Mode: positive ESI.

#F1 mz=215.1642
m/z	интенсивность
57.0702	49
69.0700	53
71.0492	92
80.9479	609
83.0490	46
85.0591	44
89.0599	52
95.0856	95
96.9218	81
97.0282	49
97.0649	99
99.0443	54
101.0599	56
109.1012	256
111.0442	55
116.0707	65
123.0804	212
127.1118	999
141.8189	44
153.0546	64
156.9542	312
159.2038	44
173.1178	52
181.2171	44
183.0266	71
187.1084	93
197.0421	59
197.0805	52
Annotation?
Ion formula probably C12H23O3+. RT 5.6 min.
Peak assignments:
  57.0702 C4H9+
  69.0700 C5H9+
  71.0492 C4H7O+
  83.0490 C5H7O+
  95.0856 C7H11+
  97.0282 C5H5O2+
  97.0649 C6H9O+
  99.0443 C5H7O2+
  101.0599 C5H9O2+
  109.1012 C8H13+
  111.0442 C6H7O2+
  127.1118 C8H15O+ (C4H8O2 lost)
  173.1178 C9H17O3+ (C3H6 lost)

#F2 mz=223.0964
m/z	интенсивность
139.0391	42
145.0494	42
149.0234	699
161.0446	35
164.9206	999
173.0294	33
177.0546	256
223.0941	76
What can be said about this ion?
Composition C12H15O4+; not identified further. Some main peaks are unassigned, so the spectrum may be mixed. RT 5.7 min.

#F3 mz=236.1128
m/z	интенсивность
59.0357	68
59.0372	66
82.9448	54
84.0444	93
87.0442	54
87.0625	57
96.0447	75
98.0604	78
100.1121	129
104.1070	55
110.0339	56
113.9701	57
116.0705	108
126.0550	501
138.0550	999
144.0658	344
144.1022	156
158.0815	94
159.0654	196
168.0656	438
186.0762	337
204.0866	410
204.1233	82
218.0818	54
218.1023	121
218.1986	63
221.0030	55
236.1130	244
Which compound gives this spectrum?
Tentatively Methyl 2-acetamido-2-deoxy-glucopyranoside, COC1OC(CO)C(O)C(O)C1NC(C)=O or a related isomer (C9H17NO6, [M+H]+). Likely class: Organooxygen compounds. RT 5.7 min.
Peak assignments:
  84.0444 C4H6NO+
  87.0442 C4H7O2+
  96.0447 C5H6NO+
  98.0604 C5H8NO+
  100.1121 C6H14N+
  104.1070 C5H14NO+
  116.0705 C5H10NO2+
  126.0550 C6H8NO2+
  138.0550 C7H8NO2+ (C2H10O4 lost)
  144.0658 C6H10NO3+ (C3H8O3 lost)
  144.1022 C7H14NO2+ (C2H4O4 lost)
  158.0815 C7H12NO3+ (C2H6O3 lost)
  159.0654 C7H11O4+ (C2H7NO2 lost)
  168.0656 C8H10NO3+ (CH8O3 lost)
  186.0762 C8H12NO4+ (CH6O2 lost)
  204.0866 C8H14NO5+ (CH4O lost)
  218.1023 C9H16NO5+ (H2O lost)
  236.1130 precursor
Ranked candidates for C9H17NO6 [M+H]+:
  COC1C(O)C(CO)OC(O)C1NC(C)=O 0.13
  Methyl 2-acetamido-2-deoxy-glucopyranoside, COC1OC(CO)C(O)C(O)C1NC(C)=O 0.10
  other 0.77

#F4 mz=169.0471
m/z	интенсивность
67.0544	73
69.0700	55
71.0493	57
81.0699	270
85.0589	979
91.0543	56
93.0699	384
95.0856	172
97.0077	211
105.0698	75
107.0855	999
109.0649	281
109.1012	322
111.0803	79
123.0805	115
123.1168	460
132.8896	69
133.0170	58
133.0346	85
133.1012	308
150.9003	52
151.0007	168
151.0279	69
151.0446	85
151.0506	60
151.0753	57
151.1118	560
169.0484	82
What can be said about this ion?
Ion formula probably C6H10NaO4+. Some main peaks are unassigned, so the spectrum may be mixed. RT 5.7 min.

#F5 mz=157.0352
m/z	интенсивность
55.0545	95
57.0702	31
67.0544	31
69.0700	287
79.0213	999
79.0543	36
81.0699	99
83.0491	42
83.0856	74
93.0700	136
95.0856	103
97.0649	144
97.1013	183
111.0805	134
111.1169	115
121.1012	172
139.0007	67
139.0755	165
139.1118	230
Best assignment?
Ion formula probably C4H13O2S2+. Some main peaks are unassigned, so the spectrum may be mixed. RT 5.7 min.

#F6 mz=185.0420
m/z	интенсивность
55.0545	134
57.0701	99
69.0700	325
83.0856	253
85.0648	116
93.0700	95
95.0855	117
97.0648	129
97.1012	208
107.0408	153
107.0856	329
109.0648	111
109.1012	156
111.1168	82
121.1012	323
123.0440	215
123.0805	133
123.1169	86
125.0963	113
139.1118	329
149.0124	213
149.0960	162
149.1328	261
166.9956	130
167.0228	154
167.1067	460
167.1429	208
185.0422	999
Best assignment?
Composition C6H10NaO5+; not identified further. RT 5.7 min.

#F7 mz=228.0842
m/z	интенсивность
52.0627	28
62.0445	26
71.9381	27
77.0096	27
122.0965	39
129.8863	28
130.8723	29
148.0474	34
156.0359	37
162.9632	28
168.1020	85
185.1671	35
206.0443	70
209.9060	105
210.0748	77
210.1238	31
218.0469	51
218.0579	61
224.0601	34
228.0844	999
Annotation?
Losses from the precursor: H2O to 210.0748. No confident formula. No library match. RT 5.7 min.

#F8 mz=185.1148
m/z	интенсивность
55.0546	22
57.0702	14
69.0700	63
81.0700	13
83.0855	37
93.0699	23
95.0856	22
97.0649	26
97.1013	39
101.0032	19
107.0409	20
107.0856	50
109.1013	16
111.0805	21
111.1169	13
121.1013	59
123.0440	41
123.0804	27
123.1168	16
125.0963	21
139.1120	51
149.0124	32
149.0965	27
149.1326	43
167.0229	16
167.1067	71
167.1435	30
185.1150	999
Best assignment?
Ion formula probably C8H18NaO3+. A better scan would help confirm this. RT 5.7 min.

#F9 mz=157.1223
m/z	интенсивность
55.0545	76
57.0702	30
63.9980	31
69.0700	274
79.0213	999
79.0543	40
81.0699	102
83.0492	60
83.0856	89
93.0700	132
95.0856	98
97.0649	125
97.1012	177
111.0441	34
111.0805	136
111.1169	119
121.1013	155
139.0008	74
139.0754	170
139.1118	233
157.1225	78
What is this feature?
C9H17O2+; most likely C9H16O2 as [M+H]+. No structure assigned. RT 5.7 min.
Peak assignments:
  55.0545 C4H7+
  69.0700 C5H9+ (C4H8O2 lost)
  81.0699 C6H9+ (C3H8O2 lost)
  83.0492 C5H7O+ (C4H10O lost)
  83.0856 C6H11+ (C3H6O2 lost)
  93.0700 C7H9+ (C2H8O2 lost)
  95.0856 C7H11+ (C2H6O2 lost)
  97.0649 C6H9O+ (C3H8O lost)
  97.1012 C7H13+ (C2H4O2 lost)
  111.0805 C7H11O+ (C2H6O lost)
  111.1169 C8H15+ (CH2O2 lost)
  121.1013 C9H13+ (2 H2O lost)
  139.1118 C9H15O+ (H2O lost)
  157.1225 precursor
Ranked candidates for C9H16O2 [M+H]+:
  Delta-nonalactone, CCCCC1CCCC(=O)O1 0.10
  other 0.90

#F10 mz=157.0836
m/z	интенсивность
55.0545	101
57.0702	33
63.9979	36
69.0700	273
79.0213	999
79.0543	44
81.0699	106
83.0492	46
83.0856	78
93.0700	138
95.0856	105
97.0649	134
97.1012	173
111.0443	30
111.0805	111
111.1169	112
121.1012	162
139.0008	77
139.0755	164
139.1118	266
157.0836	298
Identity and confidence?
C6H14NaO3+; most likely C6H14O3 as [M+Na]+. No structure assigned. Some main peaks are unassigned, so the spectrum may be mixed. RT 5.7 min.

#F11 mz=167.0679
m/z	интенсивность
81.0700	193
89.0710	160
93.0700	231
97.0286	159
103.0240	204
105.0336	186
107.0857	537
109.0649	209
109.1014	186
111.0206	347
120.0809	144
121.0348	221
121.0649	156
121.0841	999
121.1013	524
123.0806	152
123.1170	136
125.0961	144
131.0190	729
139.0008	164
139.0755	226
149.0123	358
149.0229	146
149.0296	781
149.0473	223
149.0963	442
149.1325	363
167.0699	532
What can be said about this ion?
Low-mass fragments fit 97.0286 C5H5O2+, 89.0710 C3H9N2O+, 81.0700 C6H9+. No confident formula. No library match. RT 5.7 min.

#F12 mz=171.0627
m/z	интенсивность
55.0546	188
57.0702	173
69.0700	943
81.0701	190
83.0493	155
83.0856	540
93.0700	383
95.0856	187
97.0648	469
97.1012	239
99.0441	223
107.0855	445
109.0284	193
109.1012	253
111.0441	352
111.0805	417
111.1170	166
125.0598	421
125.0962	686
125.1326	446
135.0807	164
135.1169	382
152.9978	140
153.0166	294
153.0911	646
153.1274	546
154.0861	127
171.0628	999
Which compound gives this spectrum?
C6H12NaO4+; most likely C6H12O4 as [M+Na]+. No structure assigned. RT 5.7 min.

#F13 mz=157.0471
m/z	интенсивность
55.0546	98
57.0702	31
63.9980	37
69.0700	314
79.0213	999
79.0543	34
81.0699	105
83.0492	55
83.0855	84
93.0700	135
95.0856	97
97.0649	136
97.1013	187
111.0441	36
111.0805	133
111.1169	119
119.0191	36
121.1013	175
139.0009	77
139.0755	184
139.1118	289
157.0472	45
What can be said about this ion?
Ion formula probably C5H10NaO4+. Some main peaks are unassigned, so the spectrum may be mixed. RT 5.8 min.

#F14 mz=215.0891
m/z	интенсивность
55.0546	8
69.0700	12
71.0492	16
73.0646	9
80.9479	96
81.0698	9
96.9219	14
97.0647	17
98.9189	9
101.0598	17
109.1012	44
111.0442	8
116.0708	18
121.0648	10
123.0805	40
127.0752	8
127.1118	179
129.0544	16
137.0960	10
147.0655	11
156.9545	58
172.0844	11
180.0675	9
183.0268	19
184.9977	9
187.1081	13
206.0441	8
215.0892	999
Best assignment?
Ion formula probably C8H16NaO5+. This spectrum alone may not be enough to confirm it. RT 5.8 min.
Peak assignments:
  55.0546 C4H7+
  69.0700 C5H9+
  71.0492 C4H7O+
  73.0646 C4H9O+
  81.0698 C6H9+
  97.0647 C6H9O+
  101.0598 C5H9O2+
  111.0442 C6H7O2+
  121.0648 C8H9O+ (H7NaO4 lost)
  123.0805 C8H11O+ (H5NaO4 lost)
  127.0752 C7H11O2+ (CH5NaO3 lost)
  129.0544 C6H9O3+ (C2H7NaO2 lost)
  147.0655 C6H11O4+ (C2H5NaO lost)
  215.0892 precursor

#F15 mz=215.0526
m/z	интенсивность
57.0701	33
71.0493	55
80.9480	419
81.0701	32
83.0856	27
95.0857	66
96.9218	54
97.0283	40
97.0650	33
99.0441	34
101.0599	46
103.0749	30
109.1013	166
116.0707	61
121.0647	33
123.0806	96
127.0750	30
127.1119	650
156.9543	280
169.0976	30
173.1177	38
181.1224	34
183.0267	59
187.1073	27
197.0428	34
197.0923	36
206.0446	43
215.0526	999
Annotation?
Ion formula probably C7H12NaO6+. RT 5.8 min.

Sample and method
Listed for the study as a whole: Synechococcus, environmental samples
Mass spectrometer: Q Exactive HF
Preparation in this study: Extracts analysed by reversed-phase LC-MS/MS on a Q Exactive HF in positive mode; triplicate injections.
Method: positive mode LC-MS/MS, Q Exactive HF
Project: DOM Interlab-LCMS 2021 - Lab24
Repository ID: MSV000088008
